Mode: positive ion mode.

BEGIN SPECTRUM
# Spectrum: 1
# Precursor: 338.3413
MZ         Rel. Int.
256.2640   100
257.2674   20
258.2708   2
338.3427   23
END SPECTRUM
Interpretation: [M+H]+ of C22H43NO; probably N-cyclohexylhexadecanamide, CCCCCCCCCCCCCCCC(=O)NC1CCCCC1 or a near isomer. Likely class: Fatty Acyls. Retention 2066 s.
Peak formulas, by exact mass: 256.2640 = C16H34NO+ loss of C6H10; 338.3427 = C22H44NO+ (precursor)
Candidates for C22H43NO [M+H]+, with the chance of each: N-cyclohexylhexadecanamide, CCCCCCCCCCCCCCCC(=O)NC1CCCCC1: 75%; not listed: 25%

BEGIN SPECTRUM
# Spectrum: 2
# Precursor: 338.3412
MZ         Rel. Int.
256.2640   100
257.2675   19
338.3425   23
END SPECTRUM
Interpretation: [M+H]+ of C22H43NO; probably N-cyclohexylhexadecanamide, CCCCCCCCCCCCCCCC(=O)NC1CCCCC1 or a near isomer. Likely class: Fatty Acyls. Retention 2068 s.
Peak formulas, by exact mass: 256.2640 = C16H34NO+ loss of C6H10; 338.3425 = C22H44NO+ (precursor)
Candidates for C22H43NO [M+H]+, with the chance of each: N-cyclohexylhexadecanamide, CCCCCCCCCCCCCCCC(=O)NC1CCCCC1: 75%; not listed: 25%

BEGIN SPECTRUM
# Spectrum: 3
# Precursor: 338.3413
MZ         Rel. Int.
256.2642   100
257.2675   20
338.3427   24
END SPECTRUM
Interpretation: [M+H]+ of C22H43NO; probably N-cyclohexylhexadecanamide, CCCCCCCCCCCCCCCC(=O)NC1CCCCC1 or a near isomer. Likely class: Fatty Acyls. Retention 2069 s.
Peak formulas, by exact mass: 256.2642 = C16H34NO+ loss of C6H10; 338.3427 = C22H44NO+ (precursor)
Candidates for C22H43NO [M+H]+, with the chance of each: N-cyclohexylhexadecanamide, CCCCCCCCCCCCCCCC(=O)NC1CCCCC1: 75%; not listed: 25%

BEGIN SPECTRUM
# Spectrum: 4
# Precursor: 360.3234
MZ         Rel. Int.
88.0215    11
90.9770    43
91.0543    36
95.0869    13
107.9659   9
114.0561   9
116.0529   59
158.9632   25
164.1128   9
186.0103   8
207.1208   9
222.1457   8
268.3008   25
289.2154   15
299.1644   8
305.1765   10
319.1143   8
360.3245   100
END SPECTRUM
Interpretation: The ion is C22H43NNaO+. Another ion of the same compound would help confirm this. Retention 2070 s.

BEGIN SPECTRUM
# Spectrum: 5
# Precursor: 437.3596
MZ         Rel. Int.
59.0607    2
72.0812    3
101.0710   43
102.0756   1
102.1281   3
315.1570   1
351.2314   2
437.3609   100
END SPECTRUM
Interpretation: Low-mass fragments fit 102.1281 C6H16N+, 101.0710 C4H9N2O+, 72.0812 C4H10N+, 59.0607 C2H7N2+. Candidate ion formulas, none certain: C23H45N6O2+ (score 0.20, explains 53%). Retention 2073 s.

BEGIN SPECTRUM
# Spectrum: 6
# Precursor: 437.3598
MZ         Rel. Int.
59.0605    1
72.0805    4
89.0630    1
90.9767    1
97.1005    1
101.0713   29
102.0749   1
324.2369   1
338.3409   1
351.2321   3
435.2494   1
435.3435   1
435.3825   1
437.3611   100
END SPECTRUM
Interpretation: Low-mass fragments fit 101.0713 C4H9N2O+, 72.0805 C4H10N+. Retention 2074 s.

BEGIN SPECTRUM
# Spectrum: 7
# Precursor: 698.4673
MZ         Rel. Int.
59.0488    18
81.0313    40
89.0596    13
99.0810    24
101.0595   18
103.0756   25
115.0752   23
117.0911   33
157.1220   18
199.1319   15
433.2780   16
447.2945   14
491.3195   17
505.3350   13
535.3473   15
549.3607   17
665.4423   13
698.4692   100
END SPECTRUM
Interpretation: Low-mass fragments fit 117.0911 C6H13O2+, 103.0756 C5H11O2+, 99.0810 C6H11O+, 89.0596 C4H9O2+, 59.0488 C3H7O+. Often a marker: 89.0596 (polyethylene glycol unit); isomers are possible. Retention 2076 s.

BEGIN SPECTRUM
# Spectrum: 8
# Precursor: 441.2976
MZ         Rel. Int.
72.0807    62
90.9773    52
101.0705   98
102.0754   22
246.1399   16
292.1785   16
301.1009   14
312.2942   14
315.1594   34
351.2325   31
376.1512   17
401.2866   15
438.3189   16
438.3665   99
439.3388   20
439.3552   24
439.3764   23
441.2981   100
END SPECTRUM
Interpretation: Best ion formula, uncertain: C26H42NaO4+. This scan alone may not settle the call. Much of the strong signal is not assigned to this ion. Retention 2078 s.

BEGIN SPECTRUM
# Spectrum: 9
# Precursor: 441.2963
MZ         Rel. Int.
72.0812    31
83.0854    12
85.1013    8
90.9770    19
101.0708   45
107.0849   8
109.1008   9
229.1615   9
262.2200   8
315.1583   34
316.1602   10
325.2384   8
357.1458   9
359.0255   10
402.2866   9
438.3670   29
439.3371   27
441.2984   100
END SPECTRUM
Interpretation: The ion is C26H42NaO4+. This scan alone may not settle the call. Retention 2081 s.

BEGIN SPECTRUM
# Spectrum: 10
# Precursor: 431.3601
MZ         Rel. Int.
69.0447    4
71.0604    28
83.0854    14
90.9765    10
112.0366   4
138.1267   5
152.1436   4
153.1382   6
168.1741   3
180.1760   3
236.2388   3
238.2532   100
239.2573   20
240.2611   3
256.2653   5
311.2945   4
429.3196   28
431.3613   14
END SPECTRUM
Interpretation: Low-mass fragments fit 83.0854 C6H11+, 71.0604 C3H7N2+. Retention 2082 s.

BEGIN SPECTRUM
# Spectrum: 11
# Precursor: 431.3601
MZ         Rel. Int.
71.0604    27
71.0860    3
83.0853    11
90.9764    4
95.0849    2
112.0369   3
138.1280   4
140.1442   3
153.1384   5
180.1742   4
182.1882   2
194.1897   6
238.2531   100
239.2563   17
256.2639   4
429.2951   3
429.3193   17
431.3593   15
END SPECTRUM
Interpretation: Low-mass fragments fit 153.1384 C9H17N2+, 83.0853 C6H11+, 71.0604 C3H7N2+. Retention 2083 s.

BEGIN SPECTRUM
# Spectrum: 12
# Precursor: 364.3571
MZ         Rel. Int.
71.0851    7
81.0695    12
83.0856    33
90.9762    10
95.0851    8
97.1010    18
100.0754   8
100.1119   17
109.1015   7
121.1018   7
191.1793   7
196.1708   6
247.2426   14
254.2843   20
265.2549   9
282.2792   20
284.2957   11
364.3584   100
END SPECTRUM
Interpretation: Best ion formula, uncertain: C24H46NO+. Retention 2084 s.
Peak formulas, by exact mass: 71.0851 = C5H11+; 81.0695 = C6H9+; 83.0856 = C6H11+; 95.0851 = C7H11+; 97.1010 = C7H13+; 100.0754 = C5H10NO+; 100.1119 = C6H14N+; 109.1015 = C8H13+; 121.1018 = C9H13+; 191.1793 = C14H23+ loss of C10H23NO; 196.1708 = C12H22NO+ loss of C12H24; 247.2426 = C18H31+ loss of C6H15NO; 254.2843 = C17H36N+ loss of C7H10O; 282.2792 = C18H36NO+ loss of C6H10; 284.2957 = C18H38NO+ loss of C6H8; 364.3584 = C24H46NO+ (precursor)

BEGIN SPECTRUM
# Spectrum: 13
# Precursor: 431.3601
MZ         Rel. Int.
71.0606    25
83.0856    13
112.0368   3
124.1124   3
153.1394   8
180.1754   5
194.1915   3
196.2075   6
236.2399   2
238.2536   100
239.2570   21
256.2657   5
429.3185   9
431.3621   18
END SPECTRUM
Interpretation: Low-mass fragments fit 153.1394 C9H17N2+, 83.0856 C6H11+, 71.0606 C3H7N2+. Retention 2085 s.

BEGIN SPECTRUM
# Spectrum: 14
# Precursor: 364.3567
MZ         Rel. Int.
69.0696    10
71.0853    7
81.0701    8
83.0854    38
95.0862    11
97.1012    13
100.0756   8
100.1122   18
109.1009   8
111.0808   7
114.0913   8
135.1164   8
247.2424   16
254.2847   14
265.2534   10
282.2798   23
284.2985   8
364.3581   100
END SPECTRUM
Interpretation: Best ion formula, uncertain: C24H46NO+. Retention 2085 s.
Peak formulas, by exact mass: 69.0696 = C5H9+; 71.0853 = C5H11+; 81.0701 = C6H9+; 83.0854 = C6H11+; 95.0862 = C7H11+; 97.1012 = C7H13+; 100.0756 = C5H10NO+; 100.1122 = C6H14N+; 109.1009 = C8H13+; 111.0808 = C7H11O+; 114.0913 = C6H12NO+; 135.1164 = C10H15+; 247.2424 = C18H31+ loss of C6H15NO; 254.2847 = C17H36N+ loss of C7H10O; 265.2534 = C18H33O+ loss of C6H13N; 282.2798 = C18H36NO+ loss of C6H10; 364.3581 = C24H46NO+ (precursor)

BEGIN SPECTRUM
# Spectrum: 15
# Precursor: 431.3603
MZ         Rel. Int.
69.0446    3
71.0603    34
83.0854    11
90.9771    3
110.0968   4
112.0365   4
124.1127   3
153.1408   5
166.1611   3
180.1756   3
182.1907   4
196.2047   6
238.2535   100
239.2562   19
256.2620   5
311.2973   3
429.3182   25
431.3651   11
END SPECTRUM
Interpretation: Low-mass fragments fit 83.0854 C6H11+, 71.0603 C3H7N2+. Retention 2088 s.

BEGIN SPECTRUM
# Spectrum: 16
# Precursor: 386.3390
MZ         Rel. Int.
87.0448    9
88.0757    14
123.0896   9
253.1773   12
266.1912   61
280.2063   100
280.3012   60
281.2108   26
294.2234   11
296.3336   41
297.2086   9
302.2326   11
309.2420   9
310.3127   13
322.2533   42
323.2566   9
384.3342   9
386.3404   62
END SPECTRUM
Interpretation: The ion is C24H45NNaO+. Another ion of the same compound would help confirm this. Retention 2090 s.

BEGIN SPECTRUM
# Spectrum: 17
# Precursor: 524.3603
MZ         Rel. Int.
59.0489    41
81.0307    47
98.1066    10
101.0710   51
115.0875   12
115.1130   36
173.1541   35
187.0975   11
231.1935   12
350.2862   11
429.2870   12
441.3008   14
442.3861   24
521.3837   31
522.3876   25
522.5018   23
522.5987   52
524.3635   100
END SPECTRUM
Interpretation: Low-mass fragments fit 173.1541 C10H21O2+, 101.0710 C4H9N2O+, 59.0489 C3H7O+. Retention 2091 s.

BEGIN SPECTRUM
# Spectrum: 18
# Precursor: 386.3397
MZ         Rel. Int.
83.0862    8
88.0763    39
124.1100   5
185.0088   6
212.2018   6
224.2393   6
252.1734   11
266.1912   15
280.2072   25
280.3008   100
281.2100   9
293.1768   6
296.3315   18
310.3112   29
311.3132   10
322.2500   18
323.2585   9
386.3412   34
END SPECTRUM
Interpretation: Best ion formula, uncertain: C24H45NNaO+. Another ion of the same compound would help confirm this. Retention 2092 s.
Peak formulas, by exact mass: 83.0862 = C6H11+; 88.0763 = C4H10NO+; 124.1100 = C6H15NNa+; 212.2018 = C13H26NO+ loss of C11H19Na; 280.3008 = C19H38N+ loss of C5H7NaO; 296.3315 = C20H42N+ loss of C4H3NaO; 310.3112 = C20H40NO+ loss of C4H5Na; 386.3412 = C24H45NNaO+ (precursor)

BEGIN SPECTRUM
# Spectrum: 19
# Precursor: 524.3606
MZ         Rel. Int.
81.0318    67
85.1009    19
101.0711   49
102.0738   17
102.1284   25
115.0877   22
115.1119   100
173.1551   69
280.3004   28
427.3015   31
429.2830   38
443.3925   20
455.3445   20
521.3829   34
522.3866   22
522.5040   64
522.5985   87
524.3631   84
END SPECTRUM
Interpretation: Low-mass fragments fit 115.1119 C7H15O+, 102.1284 C6H16N+, 101.0711 C4H9N2O+, 85.1009 C6H13+. Retention 2093 s.

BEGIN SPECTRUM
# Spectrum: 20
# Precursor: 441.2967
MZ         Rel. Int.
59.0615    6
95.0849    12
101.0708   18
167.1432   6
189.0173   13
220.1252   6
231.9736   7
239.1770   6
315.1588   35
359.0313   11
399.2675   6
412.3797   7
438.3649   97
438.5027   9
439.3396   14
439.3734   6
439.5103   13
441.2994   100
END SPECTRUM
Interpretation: Best ion formula, uncertain: C26H42NaO4+. Retention 2096 s.

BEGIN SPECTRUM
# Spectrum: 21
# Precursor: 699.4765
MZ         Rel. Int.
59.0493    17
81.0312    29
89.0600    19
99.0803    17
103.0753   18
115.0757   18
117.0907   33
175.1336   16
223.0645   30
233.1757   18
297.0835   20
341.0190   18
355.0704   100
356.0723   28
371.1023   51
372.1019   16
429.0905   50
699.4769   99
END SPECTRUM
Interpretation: Low-mass fragments fit 115.0757 C6H11O2+, 103.0753 C5H11O2+, 89.0600 C4H9O2+, 59.0493 C3H7O+. Often a marker: 89.0600 (polyethylene glycol unit); isomers are possible. Retention 2096 s.

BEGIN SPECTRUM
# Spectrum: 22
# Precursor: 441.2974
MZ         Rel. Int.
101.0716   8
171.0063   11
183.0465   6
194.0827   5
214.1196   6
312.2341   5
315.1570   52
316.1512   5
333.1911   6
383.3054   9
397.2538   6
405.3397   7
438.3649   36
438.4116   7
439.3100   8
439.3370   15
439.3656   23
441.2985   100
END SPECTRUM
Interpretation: Best ion formula, uncertain: C26H42NaO4+. Retention 2097 s.

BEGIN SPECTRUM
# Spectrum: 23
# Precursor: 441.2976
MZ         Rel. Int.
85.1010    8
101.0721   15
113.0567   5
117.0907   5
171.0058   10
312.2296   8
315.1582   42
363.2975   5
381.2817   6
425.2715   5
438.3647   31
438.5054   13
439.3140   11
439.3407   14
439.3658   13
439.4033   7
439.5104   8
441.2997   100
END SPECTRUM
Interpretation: Best ion formula, uncertain: C26H42NaO4+. Retention 2099 s.

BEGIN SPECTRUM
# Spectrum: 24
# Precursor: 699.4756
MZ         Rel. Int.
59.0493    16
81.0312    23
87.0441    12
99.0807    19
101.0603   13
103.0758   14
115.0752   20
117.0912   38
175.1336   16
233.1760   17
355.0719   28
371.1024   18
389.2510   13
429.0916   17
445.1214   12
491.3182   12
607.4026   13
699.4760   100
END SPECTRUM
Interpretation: Low-mass fragments fit 117.0912 C6H13O2+, 103.0758 C5H11O2+, 101.0603 C5H9O2+, 99.0807 C6H11O+, 87.0441 C4H7O2+, 59.0493 C3H7O+. Retention 2100 s.

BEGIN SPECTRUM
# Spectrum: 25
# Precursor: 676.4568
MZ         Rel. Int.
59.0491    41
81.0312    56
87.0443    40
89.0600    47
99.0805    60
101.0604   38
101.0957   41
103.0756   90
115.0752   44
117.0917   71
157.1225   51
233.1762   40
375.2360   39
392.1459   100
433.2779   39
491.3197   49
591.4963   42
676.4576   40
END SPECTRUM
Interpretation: Low-mass fragments fit 157.1225 C9H17O2+, 117.0917 C6H13O2+, 103.0756 C5H11O2+, 101.0604 C5H9O2+, 99.0805 C6H11O+, 89.0600 C4H9O2+, 87.0443 C4H7O2+, 59.0491 C3H7O+. Often a marker: 89.0600 (polyethylene glycol unit); isomers are possible. Retention 2101 s.

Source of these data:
Organism or sample type: Streptomyces
MS platform: maXis
Preparation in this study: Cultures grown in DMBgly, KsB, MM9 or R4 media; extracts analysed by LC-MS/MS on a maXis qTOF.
Medium: R4
Strain: DH12
Project: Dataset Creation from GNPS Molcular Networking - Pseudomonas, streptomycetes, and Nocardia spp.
